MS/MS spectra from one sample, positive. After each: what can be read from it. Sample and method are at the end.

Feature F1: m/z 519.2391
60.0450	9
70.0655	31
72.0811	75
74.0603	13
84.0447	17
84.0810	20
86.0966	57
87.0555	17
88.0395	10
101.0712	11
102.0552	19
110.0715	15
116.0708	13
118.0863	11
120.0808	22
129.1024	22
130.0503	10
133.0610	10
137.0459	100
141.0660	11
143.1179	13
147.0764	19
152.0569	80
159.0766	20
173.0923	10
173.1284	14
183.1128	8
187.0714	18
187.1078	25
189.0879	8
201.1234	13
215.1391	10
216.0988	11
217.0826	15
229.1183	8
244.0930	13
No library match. No formula scored well. Fragments with one fitting formula: 130.0503 C5H8NO3+, 118.0863 C5H12NO2+, 116.0708 C5H10NO2+, 102.0552 C4H8NO2+, 101.0712 C4H9N2O+, 88.0395 C3H6NO2+, 87.0555 C3H7N2O+, 86.0966 C5H12N+, 84.0810 C5H10N+, 84.0447 C4H6NO+, 74.0603 C3H8NO+, 72.0811 C4H10N+, 70.0655 C4H8N+, 60.0450 C2H6NO+. Retention 0.5 min.

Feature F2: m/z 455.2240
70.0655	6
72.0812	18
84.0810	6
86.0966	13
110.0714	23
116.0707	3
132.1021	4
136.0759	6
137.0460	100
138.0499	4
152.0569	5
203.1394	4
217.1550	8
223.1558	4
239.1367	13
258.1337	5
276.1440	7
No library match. No formula scored well. Fragments with one fitting formula: 86.0966 C5H12N+, 84.0810 C5H10N+, 72.0812 C4H10N+, 70.0655 C4H8N+. Retention 0.5 min.

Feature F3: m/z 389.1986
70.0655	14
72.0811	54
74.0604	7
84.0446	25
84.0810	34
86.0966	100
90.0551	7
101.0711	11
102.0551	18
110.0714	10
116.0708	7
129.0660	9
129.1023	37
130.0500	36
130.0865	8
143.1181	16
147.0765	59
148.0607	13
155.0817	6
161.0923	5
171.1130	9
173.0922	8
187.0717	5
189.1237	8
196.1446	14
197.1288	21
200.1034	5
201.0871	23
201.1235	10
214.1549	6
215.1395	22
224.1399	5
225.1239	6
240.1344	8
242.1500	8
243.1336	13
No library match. No formula scored well. Fragments with one fitting formula: 130.0500 C5H8NO3+, 116.0708 C5H10NO2+, 102.0551 C4H8NO2+, 101.0711 C4H9N2O+, 90.0551 C3H8NO2+, 86.0966 C5H12N+, 84.0810 C5H10N+, 84.0446 C4H6NO+, 74.0604 C3H8NO+, 72.0811 C4H10N+, 70.0655 C4H8N+. Retention 0.5 min.

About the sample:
Species: Mus musculus
Mass spectrometer: Q Exactive
Study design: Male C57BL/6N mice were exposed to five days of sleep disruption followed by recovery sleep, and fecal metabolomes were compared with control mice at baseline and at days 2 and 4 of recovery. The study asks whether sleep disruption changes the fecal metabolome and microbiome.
Strain: C57BL/6N
Method: C18 UHPLC, Q Exactive, positive mode
Material: feces
Data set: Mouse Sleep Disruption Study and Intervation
Tags: Sleep Disruption
